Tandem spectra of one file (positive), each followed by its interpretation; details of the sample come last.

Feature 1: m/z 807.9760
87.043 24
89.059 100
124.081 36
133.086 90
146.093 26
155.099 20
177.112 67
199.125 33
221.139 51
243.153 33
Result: Fragments with one fitting formula: 89.059 C4H9O2+, 87.043 C4H7O2+. Possible markers: 89.059 (polyethylene glycol unit). Retention time: 4.5 min.

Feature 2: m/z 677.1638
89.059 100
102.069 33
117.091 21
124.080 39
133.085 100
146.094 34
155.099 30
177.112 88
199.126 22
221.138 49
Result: Fragments with one fitting formula: 117.091 C6H13O2+, 89.059 C4H9O2+. Possible markers: 89.059 (polyethylene glycol unit). Retention time: 4.4 min.

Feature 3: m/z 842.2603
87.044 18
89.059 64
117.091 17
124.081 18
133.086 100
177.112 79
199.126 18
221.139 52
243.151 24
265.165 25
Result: Fragments with one fitting formula: 117.091 C6H13O2+, 89.059 C4H9O2+, 87.044 C4H7O2+. Possible markers: 89.059 (polyethylene glycol unit). Retention time: 4.5 min.

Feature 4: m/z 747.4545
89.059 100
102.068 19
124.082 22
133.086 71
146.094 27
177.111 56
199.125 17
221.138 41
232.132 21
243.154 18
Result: Fragments with one fitting formula: 89.059 C4H9O2+. Possible markers: 89.059 (polyethylene glycol unit). Retention time: 4.4 min.

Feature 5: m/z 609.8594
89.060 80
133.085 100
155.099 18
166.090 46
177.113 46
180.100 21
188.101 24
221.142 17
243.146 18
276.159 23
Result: Fragments with one fitting formula: 89.060 C4H9O2+. Possible markers: 89.060 (polyethylene glycol unit). Retention time: 4.3 min.

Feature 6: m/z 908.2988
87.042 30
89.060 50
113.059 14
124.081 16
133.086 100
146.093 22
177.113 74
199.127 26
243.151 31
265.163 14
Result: Fragments with one fitting formula: 89.060 C4H9O2+. Possible markers: 89.060 (polyethylene glycol unit). Retention time: 4.5 min.

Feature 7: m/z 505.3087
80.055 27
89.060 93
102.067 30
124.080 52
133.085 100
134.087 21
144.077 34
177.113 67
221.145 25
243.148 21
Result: Fragments with one fitting formula: 89.060 C4H9O2+. Possible markers: 89.060 (polyethylene glycol unit). Retention time: 4.2 min.

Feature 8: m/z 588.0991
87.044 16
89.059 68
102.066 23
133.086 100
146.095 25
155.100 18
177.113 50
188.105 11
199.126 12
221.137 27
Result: Fragments with one fitting formula: 89.059 C4H9O2+, 87.044 C4H7O2+. Possible markers: 89.059 (polyethylene glycol unit). Retention time: 4.3 min.

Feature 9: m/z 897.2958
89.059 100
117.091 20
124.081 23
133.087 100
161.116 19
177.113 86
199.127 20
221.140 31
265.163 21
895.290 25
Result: Fragments with one fitting formula: 89.059 C4H9O2+. Possible markers: 89.059 (polyethylene glycol unit). Retention time: 4.5 min.

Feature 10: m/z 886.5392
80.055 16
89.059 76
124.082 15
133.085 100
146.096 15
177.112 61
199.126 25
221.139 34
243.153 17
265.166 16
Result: Fragments with one fitting formula: 146.096 C10H12N+, 89.059 C4H9O2+. Possible markers: 89.059 (polyethylene glycol unit). Retention time: 4.5 min.

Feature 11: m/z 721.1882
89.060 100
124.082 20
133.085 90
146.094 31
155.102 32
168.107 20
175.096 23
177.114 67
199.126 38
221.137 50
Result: Fragments with one fitting formula: 89.060 C4H9O2+. Possible markers: 89.060 (polyethylene glycol unit). Retention time: 4.4 min.

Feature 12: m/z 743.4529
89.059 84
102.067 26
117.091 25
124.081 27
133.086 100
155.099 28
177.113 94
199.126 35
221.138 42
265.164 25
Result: Fragments with one fitting formula: 89.059 C4H9O2+. Possible markers: 89.059 (polyethylene glycol unit). Retention time: 4.4 min.

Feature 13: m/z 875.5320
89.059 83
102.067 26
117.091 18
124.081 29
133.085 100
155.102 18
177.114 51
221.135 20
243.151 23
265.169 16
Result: Fragments with one fitting formula: 117.091 C6H13O2+, 89.059 C4H9O2+. Possible markers: 89.059 (polyethylene glycol unit). Retention time: 4.5 min.

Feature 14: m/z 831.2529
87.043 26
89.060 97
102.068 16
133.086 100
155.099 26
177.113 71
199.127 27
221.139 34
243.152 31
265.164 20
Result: Fragments with one fitting formula: 89.060 C4H9O2+, 87.043 C4H7O2+. Possible markers: 89.060 (polyethylene glycol unit). Retention time: 4.5 min.

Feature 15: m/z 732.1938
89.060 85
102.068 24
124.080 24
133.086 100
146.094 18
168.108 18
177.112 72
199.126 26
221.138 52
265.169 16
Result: Fragments with one fitting formula: 89.060 C4H9O2+. Possible markers: 89.060 (polyethylene glycol unit). Retention time: 4.4 min.

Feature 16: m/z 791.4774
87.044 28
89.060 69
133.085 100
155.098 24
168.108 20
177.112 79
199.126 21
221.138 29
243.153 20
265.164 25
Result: Fragments with one fitting formula: 89.060 C4H9O2+, 87.044 C4H7O2+. Possible markers: 89.060 (polyethylene glycol unit). Retention time: 4.4 min.

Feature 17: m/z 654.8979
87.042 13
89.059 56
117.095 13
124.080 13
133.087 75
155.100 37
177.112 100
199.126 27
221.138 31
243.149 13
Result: Fragments with one fitting formula: 89.059 C4H9O2+. Possible markers: 89.059 (polyethylene glycol unit). Retention time: 4.4 min.

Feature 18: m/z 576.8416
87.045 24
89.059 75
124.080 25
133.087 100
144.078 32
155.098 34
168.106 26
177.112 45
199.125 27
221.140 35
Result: Fragments with one fitting formula: 89.059 C4H9O2+. Possible markers: 89.059 (polyethylene glycol unit). Retention time: 4.2 min.

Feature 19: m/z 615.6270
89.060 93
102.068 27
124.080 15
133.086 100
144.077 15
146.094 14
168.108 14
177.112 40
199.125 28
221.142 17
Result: Fragments with one fitting formula: 89.060 C4H9O2+. Possible markers: 89.060 (polyethylene glycol unit). Retention time: 4.3 min.

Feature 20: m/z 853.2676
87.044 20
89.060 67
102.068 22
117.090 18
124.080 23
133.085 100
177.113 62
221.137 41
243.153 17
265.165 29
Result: Fragments with one fitting formula: 89.060 C4H9O2+, 87.044 C4H7O2+. Possible markers: 89.060 (polyethylene glycol unit). Retention time: 4.5 min.

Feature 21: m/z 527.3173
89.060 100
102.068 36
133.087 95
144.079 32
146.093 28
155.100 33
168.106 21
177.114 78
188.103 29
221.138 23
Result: Fragments with one fitting formula: 89.060 C4H9O2+. Possible markers: 89.060 (polyethylene glycol unit). Retention time: 4.2 min.

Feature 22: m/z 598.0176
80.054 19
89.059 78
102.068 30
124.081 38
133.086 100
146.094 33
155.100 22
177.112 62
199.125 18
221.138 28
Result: Fragments with one fitting formula: 89.059 C4H9O2+. Possible markers: 89.059 (polyethylene glycol unit). Retention time: 4.5 min.

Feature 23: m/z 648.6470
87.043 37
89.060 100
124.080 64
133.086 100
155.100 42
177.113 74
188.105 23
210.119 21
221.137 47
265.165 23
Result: Fragments with one fitting formula: 89.060 C4H9O2+, 87.043 C4H7O2+. Possible markers: 89.060 (polyethylene glycol unit). Retention time: 4.3 min.

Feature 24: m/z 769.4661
89.059 69
90.063 12
102.067 15
117.091 14 C6H13O2+
124.081 29
133.085 100
146.095 17
177.112 57
221.138 29
265.164 19 C12H25O6+
Result: Tentative composition C48H65O8+. This scan alone may not settle the call. Retention time: 4.4 min.
Candidates for C24H32O4 [2M+H]+, with the chance of each: CC(CCC(=O)O)C1CCC2C3CCC4=CC(=O)C=CC4(C)C3CC(=O)C12C: 0.30; something else: 0.70

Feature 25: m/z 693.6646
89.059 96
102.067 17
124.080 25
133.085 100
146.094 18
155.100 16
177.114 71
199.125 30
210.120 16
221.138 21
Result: Fragments with one fitting formula: 89.059 C4H9O2+. Possible markers: 89.059 (polyethylene glycol unit). Retention time: 4.4 min.

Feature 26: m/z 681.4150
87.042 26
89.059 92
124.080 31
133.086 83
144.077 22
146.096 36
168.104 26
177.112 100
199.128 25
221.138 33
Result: Fragments with one fitting formula: 146.096 C10H12N+, 89.059 C4H9O2+. Possible markers: 89.059 (polyethylene glycol unit). Retention time: 4.4 min.

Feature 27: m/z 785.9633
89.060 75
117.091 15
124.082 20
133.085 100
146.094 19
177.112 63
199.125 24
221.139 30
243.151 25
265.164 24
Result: Fragments with one fitting formula: 89.060 C4H9O2+. Possible markers: 89.060 (polyethylene glycol unit). Retention time: 4.5 min.

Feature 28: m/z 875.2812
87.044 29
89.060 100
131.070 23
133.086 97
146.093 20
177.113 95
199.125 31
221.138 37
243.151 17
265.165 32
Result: Fragments with one fitting formula: 89.060 C4H9O2+, 87.044 C4H7O2+. Possible markers: 89.060 (polyethylene glycol unit). Retention time: 4.5 min.

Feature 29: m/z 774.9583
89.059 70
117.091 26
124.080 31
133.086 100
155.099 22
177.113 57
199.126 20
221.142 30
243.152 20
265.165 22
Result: Fragments with one fitting formula: 117.091 C6H13O2+, 89.059 C4H9O2+. Possible markers: 89.059 (polyethylene glycol unit). Retention time: 4.4 min.

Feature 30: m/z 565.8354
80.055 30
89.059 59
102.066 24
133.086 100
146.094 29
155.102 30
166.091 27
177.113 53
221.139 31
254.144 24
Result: Fragments with one fitting formula: 89.059 C4H9O2+. Possible markers: 89.059 (polyethylene glycol unit). Retention time: 4.2 min.

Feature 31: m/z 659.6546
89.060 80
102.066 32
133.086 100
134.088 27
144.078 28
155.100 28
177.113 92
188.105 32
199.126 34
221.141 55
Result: Fragments with one fitting formula: 89.060 C4H9O2+. Possible markers: 89.060 (polyethylene glycol unit). Retention time: 4.3 min.

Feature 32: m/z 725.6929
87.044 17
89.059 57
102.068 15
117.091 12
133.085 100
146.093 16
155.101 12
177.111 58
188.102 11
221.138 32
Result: Fragments with one fitting formula: 117.091 C6H13O2+, 89.059 C4H9O2+, 87.044 C4H7O2+. Possible markers: 89.059 (polyethylene glycol unit). Retention time: 4.4 min.

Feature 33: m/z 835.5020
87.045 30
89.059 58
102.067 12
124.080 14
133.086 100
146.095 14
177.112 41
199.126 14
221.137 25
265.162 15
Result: Fragments with one fitting formula: 89.059 C4H9O2+, 87.045 C4H7O2+. Possible markers: 89.059 (polyethylene glycol unit). Retention time: 4.5 min.

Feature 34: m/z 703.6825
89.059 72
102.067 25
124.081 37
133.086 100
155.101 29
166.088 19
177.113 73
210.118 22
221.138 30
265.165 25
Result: Fragments with one fitting formula: 89.059 C4H9O2+. Possible markers: 89.059 (polyethylene glycol unit). Retention time: 4.4 min.

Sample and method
Organism: Homo sapiens
Instrument: maXis
Study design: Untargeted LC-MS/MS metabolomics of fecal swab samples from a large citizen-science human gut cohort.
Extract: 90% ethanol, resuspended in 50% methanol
Material: feces
Clinical group: unhealthy (not otherwise specified)
Dataset: AmericanGut3K dataset
Tags: Fecal
